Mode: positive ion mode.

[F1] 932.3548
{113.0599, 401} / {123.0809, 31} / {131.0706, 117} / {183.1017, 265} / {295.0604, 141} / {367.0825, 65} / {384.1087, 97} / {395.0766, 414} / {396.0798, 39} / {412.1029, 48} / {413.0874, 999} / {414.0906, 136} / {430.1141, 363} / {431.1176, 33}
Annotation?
Tentative composition C45H58NO20+. Confidence 0.61. Elutes at 6.6 min.
Peaks: 430.1141 C21H20NO9+; 413.0874 C21H17O9+; 412.1029 C21H18NO8+; 395.0766 C21H15O8+; 384.1087 C20H18NO7+; 367.0825 C20H15O7+; 295.0604 C17H11O5+; 183.1017 C10H15O3+; 131.0706 C6H11O3+; 113.0599 C6H9O2+

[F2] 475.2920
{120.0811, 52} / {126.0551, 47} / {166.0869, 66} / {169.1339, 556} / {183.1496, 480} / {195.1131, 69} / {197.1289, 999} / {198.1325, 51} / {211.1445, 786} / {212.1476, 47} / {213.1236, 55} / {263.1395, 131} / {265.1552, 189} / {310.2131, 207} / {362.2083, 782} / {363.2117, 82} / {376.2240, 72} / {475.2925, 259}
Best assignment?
Ion C25H39N4O5+, likely [M+H]+ of C25H38N4O5; structure open. A better scan would help confirm this. Confidence 0.82. Elutes at 3.3 min.
Peaks: 475.2925 C25H39N4O5+ (precursor); 376.2240 C20H30N3O4+; 362.2083 C19H28N3O4+; 310.2131 C16H28N3O3+; 265.1552 C14H21N2O3+; 263.1395 C14H19N2O3+; 213.1236 C10H17N2O3+; 211.1445 C11H19N2O2+; 197.1289 C10H17N2O2+; 195.1131 C10H15N2O2+; 183.1496 C10H19N2O+; 169.1339 C9H17N2O+; 166.0869 C9H12NO2+; 126.0551 C6H8NO2+; 120.0811 C8H10N+

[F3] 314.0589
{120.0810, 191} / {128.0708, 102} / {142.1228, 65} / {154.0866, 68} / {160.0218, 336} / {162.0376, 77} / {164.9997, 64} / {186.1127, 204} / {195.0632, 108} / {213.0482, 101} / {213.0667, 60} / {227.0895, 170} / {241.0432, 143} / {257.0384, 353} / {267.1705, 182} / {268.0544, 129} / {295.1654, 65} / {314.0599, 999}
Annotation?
Mass differences fit CH2O2 to 268.0544. No confident formula. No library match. Elutes at 3.5 min.

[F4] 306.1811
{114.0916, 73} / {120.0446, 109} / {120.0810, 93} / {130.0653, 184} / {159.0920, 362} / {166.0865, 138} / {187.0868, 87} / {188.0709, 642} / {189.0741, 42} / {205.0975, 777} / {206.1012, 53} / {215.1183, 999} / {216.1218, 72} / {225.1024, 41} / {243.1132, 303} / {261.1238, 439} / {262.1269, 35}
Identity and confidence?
Ion C16H24N3O3+, likely [M+H]+ of C16H23N3O3; structure open. Confidence 0.81. Elutes at 3.4 min.
Candidates for C16H20N2O3 [M+NH4]+, with the chance of each: Trp-C5:0, CCCCC(=O)NC(Cc1c[nH]c2ccccc12)C(=O)O (12%); 3-(1H-indol-3-yl)-2-(3-methylbutanoylamino)propanoic acid, CC(C)CC(=O)NC(Cc1c[nH]c2ccccc12)C(=O)O (in silico) (5%); none of these (83%)
Peaks: 261.1238 C14H17N2O3+; 243.1132 C14H15N2O2+; 225.1024 C14H13N2O+; 215.1183 C13H15N2O+; 205.0975 C11H13N2O2+; 188.0709 C11H10NO2+; 187.0868 C11H11N2O+; 166.0865 C9H12NO2+; 159.0920 C10H11N2+; 130.0653 C9H8N+; 120.0810 C8H10N+; 120.0446 C7H6NO+; 114.0916 C6H12NO+

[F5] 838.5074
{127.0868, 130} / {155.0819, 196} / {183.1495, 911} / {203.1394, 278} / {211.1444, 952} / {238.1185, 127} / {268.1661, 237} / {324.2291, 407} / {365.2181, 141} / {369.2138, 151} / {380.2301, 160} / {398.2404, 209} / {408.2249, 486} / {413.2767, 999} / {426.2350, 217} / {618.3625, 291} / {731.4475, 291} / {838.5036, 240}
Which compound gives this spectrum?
Fragments with one fitting formula: 155.0819 C7H11N2O2+. No confident formula. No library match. Elutes at 3.4 min.

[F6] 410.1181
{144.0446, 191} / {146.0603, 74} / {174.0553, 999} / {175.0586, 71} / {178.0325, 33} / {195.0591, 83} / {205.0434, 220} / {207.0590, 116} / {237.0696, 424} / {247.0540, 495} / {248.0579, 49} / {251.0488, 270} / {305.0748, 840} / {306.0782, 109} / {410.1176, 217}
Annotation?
Tentative formulas, best first: C21H20N3O4S+ (score 0.10, explains 98%). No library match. Elutes at 3.6 min.

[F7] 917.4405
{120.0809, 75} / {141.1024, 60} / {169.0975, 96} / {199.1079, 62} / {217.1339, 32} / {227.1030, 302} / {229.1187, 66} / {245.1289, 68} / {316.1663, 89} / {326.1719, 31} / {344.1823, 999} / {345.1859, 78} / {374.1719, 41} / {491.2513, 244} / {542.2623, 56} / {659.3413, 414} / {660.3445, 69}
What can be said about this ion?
Ion C46H61N8O12+, likely [M+H]+ of C46H60N8O12; structure open. Likely class: Carboxylic acids and derivatives. Confidence 0.79. Elutes at 3.2 min.
Peaks: 316.1663 C17H22N3O3+; 245.1289 C14H17N2O2+; 227.1030 C10H15N2O4+; 199.1079 C9H15N2O3+; 169.0975 C8H13N2O2+; 141.1024 C7H13N2O+; 120.0809 C8H10N+

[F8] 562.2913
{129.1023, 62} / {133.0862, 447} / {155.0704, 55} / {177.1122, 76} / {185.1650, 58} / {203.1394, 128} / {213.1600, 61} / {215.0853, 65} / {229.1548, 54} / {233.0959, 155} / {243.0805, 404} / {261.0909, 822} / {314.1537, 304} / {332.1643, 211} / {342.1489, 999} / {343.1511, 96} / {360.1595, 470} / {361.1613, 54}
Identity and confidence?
Tentative formulas, best first: C32H40N3O6+ (score 0.27, explains 94%). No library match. Elutes at 3.5 min.

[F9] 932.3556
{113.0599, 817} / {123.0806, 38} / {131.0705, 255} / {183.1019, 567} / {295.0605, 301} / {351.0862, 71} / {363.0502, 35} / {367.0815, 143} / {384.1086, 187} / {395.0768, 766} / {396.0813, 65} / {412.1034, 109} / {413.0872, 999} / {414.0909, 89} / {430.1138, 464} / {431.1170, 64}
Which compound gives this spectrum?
Tentative composition C45H58NO20+. Confidence 0.61. Elutes at 7.0 min.
Peaks: 430.1138 C21H20NO9+; 413.0872 C21H17O9+; 412.1034 C21H18NO8+; 395.0768 C21H15O8+; 384.1086 C20H18NO7+; 367.0815 C20H15O7+; 351.0862 C20H15O6+; 295.0605 C17H11O5+; 183.1019 C10H15O3+; 131.0705 C6H11O3+; 113.0599 C6H9O2+

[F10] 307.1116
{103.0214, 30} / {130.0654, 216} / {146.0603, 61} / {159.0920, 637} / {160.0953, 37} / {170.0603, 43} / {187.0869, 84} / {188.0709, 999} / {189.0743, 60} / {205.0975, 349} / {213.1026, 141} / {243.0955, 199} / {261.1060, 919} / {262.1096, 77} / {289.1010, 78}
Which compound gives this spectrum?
Tentatively CSCCC(=O)NC(Cc1c[nH]c2ccccc12)C(=O)O or a related isomer (C15H18N2O3S, [M+H]+). Likely class: Carboxylic acids and derivatives. Confidence 0.52. Elutes at 4.0 min.
Candidates for C15H18N2O3S [M+H]+, with the chance of each: CSCCC(=O)NC(Cc1c[nH]c2ccccc12)C(=O)O (36%); 3-(1H-indol-3-yl)-2-(4-sulfanylbutanoylamino)propanoic acid, O=C(CCCS)NC(Cc1c[nH]c2ccccc12)C(=O)O (4%); none of these (60%)
Peaks: 289.1010 C15H17N2O2S+; 261.1060 C14H17N2OS+; 243.0955 C14H15N2S+; 213.1026 C13H13N2O+; 205.0975 C11H13N2O2+; 188.0709 C11H10NO2+; 187.0869 C11H11N2O+; 170.0603 C11H8NO+; 159.0920 C10H11N2+; 146.0603 C9H8NO+; 130.0654 C9H8N+

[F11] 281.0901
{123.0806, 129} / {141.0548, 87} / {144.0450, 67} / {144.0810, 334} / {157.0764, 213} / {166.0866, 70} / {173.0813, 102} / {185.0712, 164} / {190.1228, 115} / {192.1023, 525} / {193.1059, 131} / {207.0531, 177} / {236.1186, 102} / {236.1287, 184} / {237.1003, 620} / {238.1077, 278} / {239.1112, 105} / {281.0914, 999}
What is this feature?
Ion C14H14N2NaO3+, likely [M+Na]+ of C14H14N2O3; structure open. Confidence 0.82. Elutes at 3.2 min.
Peaks: 281.0914 C14H14N2NaO3+ (precursor); 237.1003 C13H14N2NaO+; 207.0531 C11H8N2NaO+; 185.0712 C11H9N2O+; 166.0866 C9H12NO2+; 157.0764 C10H9N2+; 144.0810 C10H10N+; 144.0450 C9H6NO+; 141.0548 C7H9O3+; 123.0806 C8H11O+

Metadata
Species: Streptomyces sp.
Instrument: Q Exactive
Preparation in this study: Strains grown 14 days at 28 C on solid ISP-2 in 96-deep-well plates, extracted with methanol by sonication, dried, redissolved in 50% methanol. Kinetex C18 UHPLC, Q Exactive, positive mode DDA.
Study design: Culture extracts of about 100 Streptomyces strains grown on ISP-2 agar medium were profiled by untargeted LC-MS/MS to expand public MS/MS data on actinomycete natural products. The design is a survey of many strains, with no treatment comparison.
Sample metadata: time: 14 days; medium: ISP-2 agar; method: C18 reversed phase, positive mode DDA, Q Exactive; extract: methanol; material: culture extract
Data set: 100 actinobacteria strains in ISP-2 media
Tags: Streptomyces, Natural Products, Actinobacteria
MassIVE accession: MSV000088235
